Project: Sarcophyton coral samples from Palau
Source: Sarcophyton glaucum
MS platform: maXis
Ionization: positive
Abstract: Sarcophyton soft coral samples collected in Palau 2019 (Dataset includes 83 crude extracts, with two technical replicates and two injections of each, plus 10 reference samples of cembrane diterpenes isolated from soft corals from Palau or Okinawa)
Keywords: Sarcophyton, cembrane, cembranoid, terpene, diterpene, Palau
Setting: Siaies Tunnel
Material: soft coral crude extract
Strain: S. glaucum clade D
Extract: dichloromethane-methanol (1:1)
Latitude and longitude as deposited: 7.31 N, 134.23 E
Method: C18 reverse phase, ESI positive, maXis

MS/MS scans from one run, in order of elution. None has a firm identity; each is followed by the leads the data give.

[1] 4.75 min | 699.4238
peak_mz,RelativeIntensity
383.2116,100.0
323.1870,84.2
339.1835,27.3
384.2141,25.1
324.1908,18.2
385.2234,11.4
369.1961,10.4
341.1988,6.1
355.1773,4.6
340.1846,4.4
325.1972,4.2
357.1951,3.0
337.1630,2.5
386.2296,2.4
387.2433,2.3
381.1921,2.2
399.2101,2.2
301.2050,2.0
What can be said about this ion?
Candidate ion formulas, none certain: C40H63N2O4S2+ 0.19. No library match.

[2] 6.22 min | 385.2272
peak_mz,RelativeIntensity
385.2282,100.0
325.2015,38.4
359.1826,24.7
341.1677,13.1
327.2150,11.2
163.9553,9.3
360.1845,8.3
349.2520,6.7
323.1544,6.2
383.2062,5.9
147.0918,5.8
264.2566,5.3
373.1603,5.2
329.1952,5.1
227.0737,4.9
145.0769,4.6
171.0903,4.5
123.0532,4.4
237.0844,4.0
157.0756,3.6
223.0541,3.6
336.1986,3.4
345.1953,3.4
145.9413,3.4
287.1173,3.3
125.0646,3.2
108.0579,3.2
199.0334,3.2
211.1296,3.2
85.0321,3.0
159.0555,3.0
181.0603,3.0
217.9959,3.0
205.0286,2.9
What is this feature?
By mass alone: 157.0756 C10H9N2+. Formula: undetermined. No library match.

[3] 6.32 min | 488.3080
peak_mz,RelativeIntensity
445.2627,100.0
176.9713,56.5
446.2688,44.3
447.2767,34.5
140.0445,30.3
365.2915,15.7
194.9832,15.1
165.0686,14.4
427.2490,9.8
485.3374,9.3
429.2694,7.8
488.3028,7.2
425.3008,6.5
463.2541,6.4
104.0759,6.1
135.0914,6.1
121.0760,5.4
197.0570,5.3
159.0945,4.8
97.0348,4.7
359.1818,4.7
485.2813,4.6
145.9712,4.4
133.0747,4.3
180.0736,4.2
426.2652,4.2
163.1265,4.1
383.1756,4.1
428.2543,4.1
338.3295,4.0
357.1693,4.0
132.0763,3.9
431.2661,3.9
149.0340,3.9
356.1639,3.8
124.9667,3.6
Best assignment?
By mass alone: 135.0914 C8H11N2+. Formula: undetermined. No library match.

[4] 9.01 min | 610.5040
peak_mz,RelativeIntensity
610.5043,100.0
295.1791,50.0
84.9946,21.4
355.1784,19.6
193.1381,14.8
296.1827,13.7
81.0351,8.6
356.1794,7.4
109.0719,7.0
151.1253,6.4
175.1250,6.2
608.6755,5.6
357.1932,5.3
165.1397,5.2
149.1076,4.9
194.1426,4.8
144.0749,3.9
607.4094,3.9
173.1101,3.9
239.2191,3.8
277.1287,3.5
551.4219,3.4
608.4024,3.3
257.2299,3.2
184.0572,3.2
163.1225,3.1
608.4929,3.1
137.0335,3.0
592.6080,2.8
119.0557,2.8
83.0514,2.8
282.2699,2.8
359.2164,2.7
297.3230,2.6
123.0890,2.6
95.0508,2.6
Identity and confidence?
By mass alone: 163.1225 C10H15N2+, 149.1076 C9H13N2+. Formula: undetermined. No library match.
